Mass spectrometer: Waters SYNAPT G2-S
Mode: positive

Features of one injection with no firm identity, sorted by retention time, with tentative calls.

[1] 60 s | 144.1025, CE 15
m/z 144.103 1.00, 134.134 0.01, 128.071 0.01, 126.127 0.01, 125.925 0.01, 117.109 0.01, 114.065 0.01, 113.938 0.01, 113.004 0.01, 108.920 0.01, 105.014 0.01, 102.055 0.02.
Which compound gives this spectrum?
Best ion formula, uncertain: C7H14NO2+.

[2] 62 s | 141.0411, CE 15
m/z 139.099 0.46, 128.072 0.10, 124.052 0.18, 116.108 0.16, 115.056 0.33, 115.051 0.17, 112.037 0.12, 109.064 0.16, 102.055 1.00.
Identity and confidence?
Best ion formula, uncertain: C4H5N4O2+. Possibly formed in the source. Much of the strong signal is not assigned to this ion.

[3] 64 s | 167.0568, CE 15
m/z 167.057 0.71 [C6H7N4O2+ (precursor)], 153.007 0.02, 152.070 0.05, 152.010 0.20, 151.052 0.04, 151.025 0.02, 150.061 0.03, 150.050 0.08, 149.071 0.02, 149.048 0.25, 149.044 0.07, 142.053 0.01, 142.046 0.02, 141.174 0.01, 141.040 0.21 [C4H5N4O2+ (C2H2 lost)], 136.015 0.05, 126.103 0.01, 126.033 0.05, 124.086 0.05, 124.051 0.21 [C5H6N3O+ (HNCO lost)], 124.016 0.05, 123.027 0.01, 111.037 0.04, 110.901 0.03, 110.035 1.00 [C4H4N3O+ (C2H3NO lost)], 109.007 0.01, 105.865 0.01, 100.077 0.01.
Identity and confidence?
Ion C6H7N4O2+, likely [M+H]+ of C6H6N4O2; structure open. A better scan would help confirm this. (p = 0.75).
Candidates for C6H6N4O2 [M+H]+, with the chance of each: 1-Methylxanthine, Cn1c(=O)[nH]c2nc[nH]c2c1=O: 0.26; 2-methoxy-1,7-dihydropurin-6-one, COc1nc2nc[nH]c2c(=O)[nH]1: 0.16; 5-hydroxy-4,7-dihydro-1H-imidazo[4,5-e][1,4]diazepin-8-one, O=C1NC=C(O)Nc2nc[nH]c21: 0.12; other: 0.46

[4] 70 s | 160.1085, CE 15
m/z 149.048 0.16, 147.041 0.16, 135.094 0.16, 133.064 0.28, 133.061 0.09, 120.076 0.11 [C3H10N3O2+ (C3H4 lost)], 120.042 0.14, 117.071 0.21, 113.117 0.10, 100.100 0.11, 100.076 1.00 [C5H10NO+ (CH4N2O lost)].
What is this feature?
Best ion formula, uncertain: C6H14N3O2+. A better scan would help confirm this. (p = 0.87).
Candidates for C6H13N3O2 [M+H]+, with the chance of each: delta-guanidinovaleric acid, N=C(N)NCCCCC(=O)O: 0.30; other: 0.70

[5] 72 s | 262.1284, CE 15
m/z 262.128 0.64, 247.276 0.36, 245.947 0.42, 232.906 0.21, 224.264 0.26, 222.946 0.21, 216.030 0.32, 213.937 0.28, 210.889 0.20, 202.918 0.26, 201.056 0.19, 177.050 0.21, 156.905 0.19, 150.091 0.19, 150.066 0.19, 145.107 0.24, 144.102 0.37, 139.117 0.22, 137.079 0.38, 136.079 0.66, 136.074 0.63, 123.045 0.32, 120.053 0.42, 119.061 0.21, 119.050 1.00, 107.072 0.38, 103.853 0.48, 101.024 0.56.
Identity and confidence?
Small ions: 145.107 C5H13N4O+. Formula: undetermined. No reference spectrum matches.

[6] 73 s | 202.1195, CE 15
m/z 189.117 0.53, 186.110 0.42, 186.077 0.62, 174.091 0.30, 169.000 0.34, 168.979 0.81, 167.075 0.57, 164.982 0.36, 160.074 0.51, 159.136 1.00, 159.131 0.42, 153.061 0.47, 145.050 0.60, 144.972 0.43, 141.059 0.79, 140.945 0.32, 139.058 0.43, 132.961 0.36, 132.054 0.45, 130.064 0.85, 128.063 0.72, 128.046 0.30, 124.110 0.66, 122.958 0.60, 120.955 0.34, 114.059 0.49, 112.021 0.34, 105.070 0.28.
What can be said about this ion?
Neutral losses: C3H6 to 160.074. Small ions: 105.070 C8H9+. Formula: undetermined. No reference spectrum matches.

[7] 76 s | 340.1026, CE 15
m/z 340.102 0.02 [C15H18NO8+ (precursor)], 176.069 0.01, 165.074 0.08, 164.071 1.00 [C9H10NO2+], 150.050 0.01, 149.048 0.11, 148.050 0.01, 147.045 0.07 [C9H7O2+], 146.061 0.14 [C9H8NO+], 137.080 0.01, 136.077 0.09 [C8H10NO+], 121.029 0.04 [C7H5O2+], 119.051 0.06 [C8H7O+].
Annotation?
Ion C15H18NO8+, likely [M+H]+ of C15H17NO8; structure open. Class: Organooxygen compounds. (p = 0.85)

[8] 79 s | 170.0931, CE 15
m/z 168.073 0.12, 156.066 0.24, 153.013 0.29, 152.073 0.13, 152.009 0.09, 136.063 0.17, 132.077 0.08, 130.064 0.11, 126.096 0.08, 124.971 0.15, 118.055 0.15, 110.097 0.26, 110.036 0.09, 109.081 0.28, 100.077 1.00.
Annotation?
Ion formula C7H12N3O2+; adduct and structure open. A better scan would help confirm this.

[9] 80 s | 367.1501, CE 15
m/z 332.114 0.30 [C17H18NO6+ (H2O + NH3 lost)], 258.114 0.20 [C15H16NO3+], 230.082 0.68 [C13H12NO3+], 229.097 0.24 [C13H13N2O2+], 212.071 0.27, 202.087 0.36 [C12H12NO2+], 188.072 0.36 [C11H10NO2+], 184.080 0.25, 184.074 0.30 [C12H10NO+], 183.094 0.17, 183.067 0.30 [C9H11O4+], 182.061 0.53 [C12H8NO+], 180.081 0.23 [C13H10N+], 172.076 0.14 [C11H10NO+], 170.061 0.70 [C11H8NO+], 168.082 0.37 [C12H10N+], 167.073 0.19, 160.076 0.25 [C10H10NO+], 157.087 0.13, 156.082 1.00 [C11H10N+], 154.065 0.43 [C11H8N+], 144.081 0.75 [C10H10N+], 143.074 0.16, 132.082 0.27 [C9H10N+], 130.065 0.31 [C9H8N+], 129.071 0.31 [C10H9+], 118.066 0.13 [C8H8N+], 117.059 0.14.
Identity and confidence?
Tentatively Tryptophan 2-C-mannoside, NC(Cc1c(C2OC(CO)C(O)C(O)C2O)[nH]c2ccccc12)C(=O)O or a related isomer (C17H22N2O7, [M+H]+). (p = 0.63).
Candidates for C17H22N2O7 [M+H]+, with the chance of each: Tryptophan 2-C-mannoside, NC(Cc1c(C2OC(CO)C(O)C(O)C2O)[nH]c2ccccc12)C(=O)O: 0.44; O=C(O)C1Cc2c([nH]c3ccccc23)C(C(O)C(O)C(O)C(O)CO)N1: 0.08; 1-beta-D-Glucopyranosyl-L-tryptophan, NC(Cc1cn(C2OC(CO)C(O)C(O)C2O)c2ccccc12)C(=O)O: 0.08; other: 0.40

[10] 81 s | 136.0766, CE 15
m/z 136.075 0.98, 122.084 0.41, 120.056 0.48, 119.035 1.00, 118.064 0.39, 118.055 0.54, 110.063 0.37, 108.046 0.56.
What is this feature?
Ion formula C8H10NO+; adduct and structure open. A better scan would help confirm this.

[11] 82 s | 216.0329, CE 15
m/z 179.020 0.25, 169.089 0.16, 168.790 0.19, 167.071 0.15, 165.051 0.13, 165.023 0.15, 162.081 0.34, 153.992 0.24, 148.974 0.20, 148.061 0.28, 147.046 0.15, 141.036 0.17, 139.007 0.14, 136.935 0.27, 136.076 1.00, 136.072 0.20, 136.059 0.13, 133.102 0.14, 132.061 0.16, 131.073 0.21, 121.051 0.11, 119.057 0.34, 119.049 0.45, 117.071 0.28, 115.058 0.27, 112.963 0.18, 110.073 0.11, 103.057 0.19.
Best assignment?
Neutral losses: SO3 to 136.076. Ranked ion formulas (unconfirmed): C8H10NO4S+ (31% of fragment height). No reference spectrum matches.

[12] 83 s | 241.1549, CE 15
m/z 241.155 1.00 [C12H21N2O3+ (precursor)], 226.080 0.01, 214.167 0.01, 209.976 0.01, 200.134 0.01, 197.104 0.02, 196.097 0.20 [C10H14NO3+ (C2H7N lost)], 181.098 0.02 [C9H13N2O2+ (C3H8O lost)], 180.988 0.01, 178.087 0.01 [C10H12NO2+ (C2H9NO lost)], 169.205 0.02, 168.104 0.01, 168.073 0.01, 167.009 0.01, 165.064 0.01, 164.069 0.02, 158.082 0.01 [C7H12NO3+ (C5H9N lost)], 152.966 0.01, 144.103 0.02 [C7H14NO2+ (C5H7NO lost)], 144.032 0.01, 139.007 0.02, 136.932 0.01, 132.088 0.01, 128.107 0.03 [C7H14NO+], 123.093 0.01, 110.036 0.01, 108.066 0.01 [C3H10NO3+], 101.114 0.01.
What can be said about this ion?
Best ion formula, uncertain: C12H21N2O3+. A better scan would help confirm this. (p = 0.80)

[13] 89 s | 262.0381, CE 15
m/z 233.025 0.04, 221.061 0.08, 219.998 0.05, 217.037 0.09, 216.033 0.06 [C8H10NO4S+ (CH2O2 lost)], 199.004 0.06, 196.980 0.04, 189.053 0.07, 183.939 0.11, 160.903 0.04, 159.031 0.04, 149.043 0.08, 148.075 0.04, 148.065 0.04, 148.037 0.08, 147.045 0.06, 146.061 0.07, 144.102 0.11, 143.014 0.04, 136.076 0.52 [C8H10NO+], 128.048 0.04, 123.046 0.06, 120.055 0.07, 119.052 0.18, 118.067 0.06, 114.067 1.00, 111.004 0.04, 107.049 0.05 [C7H7O+].
Annotation?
Best ion formula, uncertain: C9H12NO6S+. A better scan would help confirm this. (p = 0.72).
Candidates for C9H11NO6S [M+H]+, with the chance of each: tyrosine O-sulfate, NC(Cc1ccc(OS(=O)(=O)O)cc1)C(=O)O: 0.12; N-sulfotyrosine, O=C(O)C(Cc1ccc(O)cc1)NS(=O)(=O)O: 0.10; other: 0.78

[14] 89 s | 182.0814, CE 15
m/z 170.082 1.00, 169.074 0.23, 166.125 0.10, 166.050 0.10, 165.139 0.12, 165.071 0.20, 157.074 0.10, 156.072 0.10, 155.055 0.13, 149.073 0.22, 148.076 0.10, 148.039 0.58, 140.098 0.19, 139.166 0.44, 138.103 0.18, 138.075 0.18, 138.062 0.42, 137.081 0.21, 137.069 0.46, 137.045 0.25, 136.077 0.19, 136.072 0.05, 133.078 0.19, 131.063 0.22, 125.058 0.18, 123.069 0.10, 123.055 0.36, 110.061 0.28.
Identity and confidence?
Best ion formula, uncertain: C9H12NO3+. Much of the strong signal is not assigned to this ion. The spectrum may be mixed.

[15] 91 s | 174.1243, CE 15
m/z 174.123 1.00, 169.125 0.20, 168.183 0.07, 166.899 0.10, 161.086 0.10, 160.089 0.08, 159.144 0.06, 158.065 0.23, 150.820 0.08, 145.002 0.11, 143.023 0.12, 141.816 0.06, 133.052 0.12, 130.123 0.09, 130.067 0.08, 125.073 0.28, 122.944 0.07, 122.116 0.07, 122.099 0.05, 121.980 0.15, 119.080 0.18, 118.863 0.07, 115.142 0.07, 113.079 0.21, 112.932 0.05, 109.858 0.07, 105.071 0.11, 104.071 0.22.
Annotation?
Small ions: 119.080 C4H11N2O2+, 104.071 C4H10NO2+. Formula: undetermined. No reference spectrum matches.
